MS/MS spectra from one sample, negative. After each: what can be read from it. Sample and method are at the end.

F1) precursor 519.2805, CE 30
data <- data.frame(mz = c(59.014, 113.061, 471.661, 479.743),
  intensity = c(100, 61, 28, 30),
  ion = c("C2H3O2-", "C6H9O2-", NA, NA))
Interpretation: Ion formula probably C25H43O11-. Another ion of the same compound would help confirm this. The spectrum may be mixed. Elutes at 7.5 min.

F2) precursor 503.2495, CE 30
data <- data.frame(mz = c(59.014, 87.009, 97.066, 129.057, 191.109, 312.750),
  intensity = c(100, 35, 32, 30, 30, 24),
  ion = c("C2H3O2-", "C3H3O3-", "C6H9O-", "C6H9O3-", NA, NA))
Interpretation: Ion formula probably C24H39O11-. Another ion of the same compound would help confirm this. The spectrum may be mixed. Elutes at 7.5 min.

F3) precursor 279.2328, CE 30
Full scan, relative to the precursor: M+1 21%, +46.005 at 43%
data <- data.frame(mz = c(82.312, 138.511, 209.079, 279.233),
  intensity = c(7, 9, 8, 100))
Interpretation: Ion formula C18H31O2-; adduct and structure open. May be an in-source fragment. Elutes at 7.5 min.

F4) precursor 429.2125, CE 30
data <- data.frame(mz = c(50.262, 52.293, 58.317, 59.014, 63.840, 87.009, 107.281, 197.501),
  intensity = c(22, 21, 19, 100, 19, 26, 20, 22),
  ion = c(NA, NA, NA, "C2H3O2-", NA, "C3H3O3-", NA, NA))
Interpretation: Ion formula probably C21H33O9-. The spectrum may be mixed. Elutes at 7.5 min.

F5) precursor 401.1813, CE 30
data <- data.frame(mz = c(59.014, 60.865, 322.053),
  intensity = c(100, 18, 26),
  ion = c("C2H3O2-", NA, NA))
Interpretation: Ion formula C19H29O9-; adduct and structure open. This scan alone may not settle the call. The spectrum may be mixed. Elutes at 7.5 min.

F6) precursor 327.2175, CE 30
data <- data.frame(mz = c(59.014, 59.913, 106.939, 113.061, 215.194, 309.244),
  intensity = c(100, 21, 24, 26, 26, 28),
  ion = c("C2H3O2-", NA, NA, "C6H9O2-", NA, NA))
Interpretation: Ion formula probably C18H31O5-. This scan alone may not settle the call. The spectrum may be mixed. Elutes at 7.5 min.

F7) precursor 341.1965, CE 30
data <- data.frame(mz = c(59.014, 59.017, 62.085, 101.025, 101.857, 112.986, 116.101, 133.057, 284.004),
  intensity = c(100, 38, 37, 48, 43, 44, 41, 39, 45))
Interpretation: Ion formula probably C18H29O6-. This scan alone may not settle the call. Much of the strong signal is not assigned to this ion. The spectrum may be mixed. Elutes at 7.6 min.

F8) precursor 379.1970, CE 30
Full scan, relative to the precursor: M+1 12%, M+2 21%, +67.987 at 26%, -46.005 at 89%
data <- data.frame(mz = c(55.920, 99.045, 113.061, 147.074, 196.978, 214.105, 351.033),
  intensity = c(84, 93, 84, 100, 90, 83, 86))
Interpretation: Ion formula probably C17H31O9-. This scan alone may not settle the call. Much of the strong signal is not assigned to this ion. Elutes at 7.6 min.

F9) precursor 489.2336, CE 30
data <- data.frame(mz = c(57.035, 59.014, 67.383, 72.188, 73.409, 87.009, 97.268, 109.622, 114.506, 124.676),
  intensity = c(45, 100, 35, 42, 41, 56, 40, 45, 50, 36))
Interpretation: Ion formula probably C23H37O11-. Much of the strong signal is not assigned to this ion. The spectrum may be mixed. Elutes at 7.6 min.

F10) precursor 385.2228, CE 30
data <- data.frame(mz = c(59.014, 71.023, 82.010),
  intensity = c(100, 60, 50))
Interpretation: Ion formula probably C20H33O7-. This scan alone may not settle the call. The spectrum may be mixed. Elutes at 7.6 min.

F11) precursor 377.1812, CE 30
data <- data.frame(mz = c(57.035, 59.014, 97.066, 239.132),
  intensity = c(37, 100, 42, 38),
  ion = c("C3H5O-", "C2H3O2-", "C6H9O-", NA))
Interpretation: Ion formula probably C17H29O9-. The spectrum may be mixed. Elutes at 7.6 min.

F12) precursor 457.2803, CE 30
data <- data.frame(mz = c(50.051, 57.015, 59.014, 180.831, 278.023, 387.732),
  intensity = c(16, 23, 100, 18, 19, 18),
  ion = c(NA, NA, "C2H3O2-", NA, NA, NA))
Interpretation: Ion formula C24H41O8-; adduct and structure open. This scan alone may not settle the call. The spectrum may be mixed. Elutes at 7.6 min.

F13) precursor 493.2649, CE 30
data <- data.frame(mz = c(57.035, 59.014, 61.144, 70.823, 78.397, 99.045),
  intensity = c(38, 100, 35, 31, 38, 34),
  ion = c("C3H5O-", "C2H3O2-", NA, NA, NA, "C5H7O2-"))
Interpretation: Ion formula C23H41O11-; adduct and structure open. Another ion of the same compound would help confirm this. The spectrum may be mixed. Elutes at 7.6 min.

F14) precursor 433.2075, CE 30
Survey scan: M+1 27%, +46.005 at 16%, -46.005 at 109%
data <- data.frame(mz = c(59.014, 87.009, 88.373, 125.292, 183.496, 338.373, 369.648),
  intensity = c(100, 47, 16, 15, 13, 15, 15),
  ion = c("C2H3O2-", "C3H3O3-", NA, NA, NA, NA, NA))
Interpretation: Ion formula probably C20H33O10-. Elutes at 7.6 min.

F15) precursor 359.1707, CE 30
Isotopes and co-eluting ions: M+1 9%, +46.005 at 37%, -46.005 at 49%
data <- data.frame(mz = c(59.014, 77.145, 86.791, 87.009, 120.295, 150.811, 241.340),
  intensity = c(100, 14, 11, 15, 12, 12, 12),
  ion = c("C2H3O2-", NA, NA, "C3H3O3-", NA, NA, NA))
Interpretation: Ion formula C17H27O8-; adduct and structure open. Elutes at 7.6 min.

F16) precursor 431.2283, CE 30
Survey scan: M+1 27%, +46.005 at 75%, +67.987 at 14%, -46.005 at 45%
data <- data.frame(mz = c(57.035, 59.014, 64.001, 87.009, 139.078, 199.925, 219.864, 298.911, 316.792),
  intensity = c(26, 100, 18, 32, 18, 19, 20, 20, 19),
  ion = c("C3H5O-", "C2H3O2-", NA, "C3H3O3-", NA, NA, NA, NA, NA))
Interpretation: Ion formula C21H35O9-; adduct and structure open. This scan alone may not settle the call. Elutes at 7.6 min.

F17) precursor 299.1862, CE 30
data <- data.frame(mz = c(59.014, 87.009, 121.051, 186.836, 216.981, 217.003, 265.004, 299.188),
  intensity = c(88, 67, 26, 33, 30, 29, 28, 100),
  ion = c("C2H3O2-", "C3H3O3-", "C4H9O4-", NA, NA, NA, NA, "precursor"))
Interpretation: Ion formula probably C16H27O5-. This scan alone may not settle the call. The spectrum may be mixed. Elutes at 7.6 min.

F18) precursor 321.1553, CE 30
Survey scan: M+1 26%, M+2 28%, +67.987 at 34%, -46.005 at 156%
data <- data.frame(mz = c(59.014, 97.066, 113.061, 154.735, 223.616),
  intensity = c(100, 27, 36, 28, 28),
  ion = c("C2H3O2-", "C6H9O-", "C6H9O2-", NA, NA))
Interpretation: Ion formula probably C14H25O8-. Elutes at 7.6 min.

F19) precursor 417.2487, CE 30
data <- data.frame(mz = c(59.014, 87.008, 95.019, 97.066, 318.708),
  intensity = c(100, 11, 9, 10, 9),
  ion = c("C2H3O2-", "C3H3O3-", NA, "C6H9O-", NA))
Interpretation: Ion formula probably C21H37O8-. The spectrum may be mixed. Elutes at 7.6 min.

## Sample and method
Sample origin: Caenorhabditis elegans
MS platform: Thermo Orbitrap ID-X Tribrid
Preparation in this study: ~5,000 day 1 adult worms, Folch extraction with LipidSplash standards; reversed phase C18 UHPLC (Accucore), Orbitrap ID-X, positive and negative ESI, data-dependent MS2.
Method: negative mode lipidomics, C18
Time: day 1 adult
Material: whole worms (day 1 adults)
Medium: NGM plates with OP50, 51 mM NaCl
Genotype: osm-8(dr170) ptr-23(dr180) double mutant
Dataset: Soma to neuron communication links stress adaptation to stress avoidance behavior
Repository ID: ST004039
